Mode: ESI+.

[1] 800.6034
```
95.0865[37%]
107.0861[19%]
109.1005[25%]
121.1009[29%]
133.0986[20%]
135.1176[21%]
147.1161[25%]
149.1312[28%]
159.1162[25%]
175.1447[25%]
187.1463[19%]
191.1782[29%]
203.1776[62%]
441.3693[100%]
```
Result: Tentative composition C48H82NO8+. Estimated probability 0.72. Retention time: 15.8 min.
Annotated peaks: 109.1005 C8H13+ | 147.1161 C11H15+ | 149.1312 C11H17+ | 159.1162 C12H15+ | 187.1463 C14H19+ | 191.1782 C14H23+ | 203.1776 C15H23+ | 441.3693 C30H49O2+

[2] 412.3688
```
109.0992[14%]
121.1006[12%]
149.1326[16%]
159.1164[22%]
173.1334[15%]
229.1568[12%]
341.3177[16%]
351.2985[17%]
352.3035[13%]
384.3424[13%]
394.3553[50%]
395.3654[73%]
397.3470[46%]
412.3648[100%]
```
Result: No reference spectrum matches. No confident formula. By mass alone: 159.1164 C12H15+. Retention time: 15.2 min.

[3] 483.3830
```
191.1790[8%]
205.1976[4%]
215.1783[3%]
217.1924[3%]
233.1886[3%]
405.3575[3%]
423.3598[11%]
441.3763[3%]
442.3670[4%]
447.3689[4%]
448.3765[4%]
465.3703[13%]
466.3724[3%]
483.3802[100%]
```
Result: Ion formula C32H51O3+; adduct and structure open. Retention time: 15.6 min.

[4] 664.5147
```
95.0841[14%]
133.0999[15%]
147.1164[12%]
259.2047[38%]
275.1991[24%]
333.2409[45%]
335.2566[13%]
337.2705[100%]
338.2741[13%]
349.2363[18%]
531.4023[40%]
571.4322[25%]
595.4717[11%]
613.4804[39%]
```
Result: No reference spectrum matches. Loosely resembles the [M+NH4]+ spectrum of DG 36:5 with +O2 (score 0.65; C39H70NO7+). No confident formula. By mass alone: 147.1164 C11H15+. Retention time: 15.7 min.

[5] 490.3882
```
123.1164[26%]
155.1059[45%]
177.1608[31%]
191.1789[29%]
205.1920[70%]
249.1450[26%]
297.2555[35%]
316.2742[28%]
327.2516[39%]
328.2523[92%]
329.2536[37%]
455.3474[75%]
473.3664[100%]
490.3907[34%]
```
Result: Tentative composition C30H52NO4+. Retention time: 16.1 min.

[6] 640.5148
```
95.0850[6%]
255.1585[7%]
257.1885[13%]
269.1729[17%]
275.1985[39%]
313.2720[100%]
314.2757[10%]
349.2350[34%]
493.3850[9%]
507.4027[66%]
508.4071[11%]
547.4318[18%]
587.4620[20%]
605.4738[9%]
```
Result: Ion C37H70NO7+, likely [M+NH4]+ of C37H66O7; structure open. Estimated probability 0.70. Retention time: 15.6 min.
Annotated peaks: 95.0850 C7H11+ | 255.1585 C14H23O4+ | 257.1885 C18H25O+ | 269.1729 C15H25O4+ | 275.1985 C18H27O2+ | 313.2720 C19H37O3+ | 349.2350 C21H33O4+ | 493.3850 C30H53O5+ (loss of C7H17NO2) | 507.4027 C31H55O5+ (loss of C6H15NO2) | 547.4318 C34H59O5+ (loss of C3H11NO2) | 587.4620 C37H63O5+ (loss of 2 H2O + NH3) | 605.4738 C37H65O6+ (loss of H2O + NH3)

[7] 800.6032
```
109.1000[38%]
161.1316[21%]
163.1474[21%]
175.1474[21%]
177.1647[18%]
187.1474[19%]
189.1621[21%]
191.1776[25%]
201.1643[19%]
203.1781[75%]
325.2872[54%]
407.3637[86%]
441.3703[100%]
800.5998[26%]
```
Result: Ion C48H82NO8+, likely [M+NH4]+ of C48H78O8; structure open. Estimated probability 0.73. Retention time: 16.1 min.
Annotated peaks: 109.1000 C8H13+ | 163.1474 C12H19+ | 175.1474 C13H19+ | 187.1474 C14H19+ | 189.1621 C14H21+ | 191.1776 C14H23+ | 203.1781 C15H23+ | 325.2872 C24H37+ | 407.3637 C30H47+ | 441.3703 C30H49O2+ | 800.5998 C48H82NO8+ precursor

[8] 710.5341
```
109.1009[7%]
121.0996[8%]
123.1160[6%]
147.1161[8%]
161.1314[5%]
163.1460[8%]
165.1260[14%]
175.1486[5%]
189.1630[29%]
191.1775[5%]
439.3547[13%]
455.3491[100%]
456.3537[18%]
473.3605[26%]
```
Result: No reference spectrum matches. No confident formula. By mass alone: 147.1161 C11H15+, 123.1160 C9H15+, 109.1009 C8H13+. Retention time: 15.5 min.

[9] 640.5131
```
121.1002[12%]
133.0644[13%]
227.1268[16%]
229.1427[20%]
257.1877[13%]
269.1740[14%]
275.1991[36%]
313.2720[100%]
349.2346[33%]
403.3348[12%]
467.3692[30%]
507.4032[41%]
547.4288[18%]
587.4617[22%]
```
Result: Tentative composition C37H70NO7+. Retention time: 15.5 min.
Annotated peaks: 133.0644 C9H9O+ | 227.1268 C12H19O4+ | 229.1427 C12H21O4+ | 257.1877 C18H25O+ | 269.1740 C15H25O4+ | 275.1991 C18H27O2+ | 313.2720 C19H37O3+ | 349.2346 C21H33O4+ | 467.3692 C28H51O5+ (loss of C9H19NO2) | 507.4032 C31H55O5+ (loss of C6H15NO2) | 587.4617 C37H63O5+ (loss of 2 H2O + NH3)

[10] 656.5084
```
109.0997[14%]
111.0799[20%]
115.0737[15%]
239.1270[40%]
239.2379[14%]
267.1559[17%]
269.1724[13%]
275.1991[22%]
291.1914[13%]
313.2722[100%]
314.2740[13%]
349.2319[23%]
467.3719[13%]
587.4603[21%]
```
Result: Ion C37H70NO8+, likely [M+NH4]+ of C37H66O8; structure open. Estimated probability 0.90. Retention time: 15.4 min.
Annotated peaks: 109.0997 C8H13+ | 111.0799 C7H11O+ | 239.1270 C13H19O4+ | 269.1724 C15H25O4+ | 275.1991 C18H27O2+ | 313.2722 C19H37O3+ | 467.3719 C28H51O5+ (loss of C9H19NO3)

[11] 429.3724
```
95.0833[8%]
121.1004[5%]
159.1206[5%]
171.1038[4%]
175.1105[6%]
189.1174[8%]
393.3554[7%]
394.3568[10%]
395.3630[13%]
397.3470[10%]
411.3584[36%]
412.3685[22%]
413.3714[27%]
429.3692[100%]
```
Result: Tentative composition C29H49O2+. A better scan would help confirm this. Retention time: 15.2 min.

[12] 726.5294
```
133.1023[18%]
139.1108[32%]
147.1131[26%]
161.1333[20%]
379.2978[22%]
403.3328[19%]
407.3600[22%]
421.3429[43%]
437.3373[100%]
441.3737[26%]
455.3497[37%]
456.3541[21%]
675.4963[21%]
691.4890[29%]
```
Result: Tentative composition C44H72NO7+. Retention time: 15.3 min.

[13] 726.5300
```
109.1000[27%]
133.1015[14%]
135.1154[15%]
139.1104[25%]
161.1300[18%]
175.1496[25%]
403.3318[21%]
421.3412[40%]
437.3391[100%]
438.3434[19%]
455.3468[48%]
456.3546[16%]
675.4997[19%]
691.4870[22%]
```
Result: Tentative composition C44H72NO7+. Estimated probability 0.72. Retention time: 15.4 min.
Annotated peaks: 109.1000 C8H13+ | 135.1154 C10H15+ | 139.1104 C9H15O+ | 403.3318 C30H43+ | 437.3391 C30H45O2+ | 691.4870 C44H67O6+ (loss of H2O + NH3)

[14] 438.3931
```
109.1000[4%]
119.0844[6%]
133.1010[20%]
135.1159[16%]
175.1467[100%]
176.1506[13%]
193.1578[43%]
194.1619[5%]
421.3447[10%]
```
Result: Ion C27H52NO3+, likely [M+NH4]+ of C27H48O3; structure open. Estimated probability 0.88. Retention time: 16.0 min.
Annotated peaks: 109.1000 C8H13+ | 119.0844 C9H11+ | 135.1159 C10H15+ | 175.1467 C13H19+ | 193.1578 C13H21O+

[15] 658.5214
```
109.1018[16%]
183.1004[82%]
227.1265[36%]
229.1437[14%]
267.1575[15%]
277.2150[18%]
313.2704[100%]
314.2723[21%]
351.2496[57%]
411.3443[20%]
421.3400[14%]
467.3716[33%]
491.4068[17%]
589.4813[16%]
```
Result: Ion C37H72NO8+, likely [M+NH4]+ of C37H68O8; structure open. A better scan would help confirm this. Estimated probability 0.75. Retention time: 15.9 min.
Annotated peaks: 183.1004 C10H15O3+ | 227.1265 C12H19O4+ | 267.1575 C15H23O4+ | 277.2150 C18H29O2+ | 351.2496 C21H35O4+ | 411.3443 C25H47O4+ | 467.3716 C28H51O5+ (loss of C9H21NO3)

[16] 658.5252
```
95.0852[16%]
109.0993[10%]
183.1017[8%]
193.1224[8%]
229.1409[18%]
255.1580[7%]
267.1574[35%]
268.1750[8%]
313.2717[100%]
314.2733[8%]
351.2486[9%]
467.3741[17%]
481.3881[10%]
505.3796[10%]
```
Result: Tentative composition C37H72NO8+. Estimated probability 0.78. Retention time: 16.1 min.
Annotated peaks: 95.0852 C7H11+ | 255.1580 C14H23O4+ | 267.1574 C15H23O4+ | 268.1750 C11H26NO6+ | 313.2717 C19H37O3+ | 481.3881 C29H53O5+ (loss of C8H19NO3)

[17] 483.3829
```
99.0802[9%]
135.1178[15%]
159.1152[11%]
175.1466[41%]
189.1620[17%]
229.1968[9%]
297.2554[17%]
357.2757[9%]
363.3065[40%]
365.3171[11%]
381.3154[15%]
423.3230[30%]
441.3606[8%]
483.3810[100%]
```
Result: Tentative composition C32H51O3+. Retention time: 15.4 min.

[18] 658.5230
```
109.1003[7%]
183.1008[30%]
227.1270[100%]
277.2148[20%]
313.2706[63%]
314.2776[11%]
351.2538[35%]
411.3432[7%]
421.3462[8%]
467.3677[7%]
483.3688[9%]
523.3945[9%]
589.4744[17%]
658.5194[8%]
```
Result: Tentative composition C37H72NO8+. A better scan would help confirm this. Estimated probability 0.90. Retention time: 15.8 min.
Annotated peaks: 109.1003 C8H13+ | 183.1008 C10H15O3+ | 227.1270 C12H19O4+ | 277.2148 C18H29O2+ | 313.2706 C19H37O3+ | 351.2538 C24H33NO+• | 411.3432 C25H47O4+ | 658.5194 C37H72NO8+ precursor

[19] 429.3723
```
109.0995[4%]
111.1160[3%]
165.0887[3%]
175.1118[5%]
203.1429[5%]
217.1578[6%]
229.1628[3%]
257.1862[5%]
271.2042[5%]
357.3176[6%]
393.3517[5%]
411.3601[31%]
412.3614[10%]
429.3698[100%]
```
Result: Ion C29H49O2+, likely [M+H]+ of C29H48O2; structure open. A better scan would help confirm this. Estimated probability 0.91. Retention time: 15.5 min.
Annotated peaks: 111.1160 C8H15+ | 175.1118 C12H15O+ | 203.1429 C14H19O+ | 217.1578 C15H21O+ | 271.2042 C19H27O+ (loss of C10H22O) | 411.3601 C29H47O+ (loss of H2O) | 429.3698 C29H49O2+ precursor
Possible structures for C29H48O2 [M+H]+ (probability): 6alpha-hydroxystigmast-4-en-3-one, CCC(CCC(C)C1CCC2C3CC(O)C4=CC(=O)CCC4(C)C3CCC12C)C(C)C: 0.31 | CCC(CCC(C)C1CCC2C3C(=O)C=C4CC(O)CCC4(C)C3CCC12C)C(C)C: 0.18 | 1alpha-Hydroxyvitamin D5, C=C1C(=CC=C2CCCC3(C)C2CCC3C(C)CCC(CC)C(C)C)CC(O)CC1O: 0.06 | something else: 0.45

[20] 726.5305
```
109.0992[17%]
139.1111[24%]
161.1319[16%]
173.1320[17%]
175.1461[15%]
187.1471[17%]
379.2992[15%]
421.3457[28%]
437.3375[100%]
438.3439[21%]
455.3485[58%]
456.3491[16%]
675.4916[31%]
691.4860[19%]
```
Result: Tentative composition C44H72NO7+. Estimated probability 0.72. Retention time: 15.7 min.
Annotated peaks: 139.1111 C9H15O+ | 173.1320 C13H17+ | 187.1471 C14H19+ | 379.2992 C27H39O+ | 421.3457 C30H45O+ | 437.3375 C30H45O2+ | 455.3485 C30H47O3+

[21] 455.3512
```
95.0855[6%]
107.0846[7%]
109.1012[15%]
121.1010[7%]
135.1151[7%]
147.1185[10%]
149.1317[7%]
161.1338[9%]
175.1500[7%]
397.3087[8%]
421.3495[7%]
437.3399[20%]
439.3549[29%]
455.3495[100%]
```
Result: Ion C30H47O3+, likely [M+H]+ of C30H46O3; structure open. Retention time: 15.7 min.

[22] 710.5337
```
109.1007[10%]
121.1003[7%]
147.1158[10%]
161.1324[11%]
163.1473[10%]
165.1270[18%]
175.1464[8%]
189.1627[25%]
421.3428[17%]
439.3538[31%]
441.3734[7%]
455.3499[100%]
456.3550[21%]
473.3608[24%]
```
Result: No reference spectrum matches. No confident formula. By mass alone: 165.1270 C11H17O+, 163.1473 C12H19+, 147.1158 C11H15+, 109.1007 C8H13+. Retention time: 15.8 min.

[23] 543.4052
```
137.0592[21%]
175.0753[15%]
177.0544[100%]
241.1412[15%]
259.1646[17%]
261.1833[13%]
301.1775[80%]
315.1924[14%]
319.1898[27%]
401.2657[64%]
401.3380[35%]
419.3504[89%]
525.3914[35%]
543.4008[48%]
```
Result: Ion C34H55O5+, likely [M+H]+ of C34H54O5; structure open. Estimated probability 0.82. Retention time: 15.4 min.
Annotated peaks: 137.0592 C8H9O2+ | 175.0753 C11H11O2+ | 177.0544 C10H9O3+ | 241.1412 C13H21O4+ | 261.1833 C17H25O2+ | 301.1775 C19H25O3+ | 315.1924 C20H27O3+ | 319.1898 C19H27O4+ | 401.2657 C25H37O4+ (loss of C9H18O) | 401.3380 C27H45O2+ (loss of C7H10O3) | 419.3504 C27H47O3+ (loss of C7H8O2) | 525.3914 C34H53O4+ (loss of H2O) | 543.4008 C34H55O5+ precursor

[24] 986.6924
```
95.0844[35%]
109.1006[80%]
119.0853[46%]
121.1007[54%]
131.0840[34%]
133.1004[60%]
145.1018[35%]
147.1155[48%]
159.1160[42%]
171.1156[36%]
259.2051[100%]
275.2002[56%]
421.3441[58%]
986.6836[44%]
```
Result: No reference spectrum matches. No confident formula. By mass alone: 171.1156 C13H15+, 159.1160 C12H15+, 147.1155 C11H15+, 119.0853 C9H11+, 109.1006 C8H13+, 95.0844 C7H11+. Retention time: 15.9 min.

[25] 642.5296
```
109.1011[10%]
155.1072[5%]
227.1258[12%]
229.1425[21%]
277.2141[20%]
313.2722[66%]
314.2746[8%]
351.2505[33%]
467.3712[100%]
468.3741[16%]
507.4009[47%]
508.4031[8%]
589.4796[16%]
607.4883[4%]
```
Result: Tentative composition C37H72NO7+. Retention time: 16.0 min.
Annotated peaks: 109.1011 C8H13+ | 227.1258 C12H19O4+ | 229.1425 C12H21O4+ | 277.2141 C18H29O2+ | 313.2722 C19H37O3+ | 351.2505 C21H35O4+ | 467.3712 C28H51O5+ (loss of C9H21NO2) | 589.4796 C37H65O5+ (loss of 2 H2O + NH3) | 607.4883 C37H67O6+ (loss of H2O + NH3)

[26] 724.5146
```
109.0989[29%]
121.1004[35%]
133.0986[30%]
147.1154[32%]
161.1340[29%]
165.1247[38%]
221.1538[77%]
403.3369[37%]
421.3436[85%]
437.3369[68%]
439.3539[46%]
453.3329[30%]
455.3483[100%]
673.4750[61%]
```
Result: Tentative composition C44H70NO7+. Retention time: 15.2 min.

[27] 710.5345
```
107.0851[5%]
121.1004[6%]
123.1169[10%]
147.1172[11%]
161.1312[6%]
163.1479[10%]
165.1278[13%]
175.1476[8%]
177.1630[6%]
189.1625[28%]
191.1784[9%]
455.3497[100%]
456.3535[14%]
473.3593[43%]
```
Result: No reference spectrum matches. No confident formula. By mass alone: 163.1479 C12H19+, 107.0851 C8H11+. Retention time: 15.3 min.

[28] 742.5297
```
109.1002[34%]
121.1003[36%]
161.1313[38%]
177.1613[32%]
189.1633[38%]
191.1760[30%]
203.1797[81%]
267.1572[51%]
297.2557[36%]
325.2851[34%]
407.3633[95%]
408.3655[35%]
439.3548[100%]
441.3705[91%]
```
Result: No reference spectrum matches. No confident formula. By mass alone: 109.1002 C8H13+. Retention time: 16.0 min.

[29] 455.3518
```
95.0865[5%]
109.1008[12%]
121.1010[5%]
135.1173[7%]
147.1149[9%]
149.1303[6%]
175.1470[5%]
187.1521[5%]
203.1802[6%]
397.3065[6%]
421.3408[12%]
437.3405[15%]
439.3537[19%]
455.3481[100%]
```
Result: Ion formula C30H47O3+; adduct and structure open. Retention time: 15.4 min.

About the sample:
Organism: Euphorbia amygdaloides
Acquired on: Maxis II q-TOF
Study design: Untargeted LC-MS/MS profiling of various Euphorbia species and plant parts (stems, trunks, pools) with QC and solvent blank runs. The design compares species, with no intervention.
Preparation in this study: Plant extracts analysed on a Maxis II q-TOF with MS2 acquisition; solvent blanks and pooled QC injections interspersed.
Data set: Various plant parts
Tags: Euphorbia, LC-MS
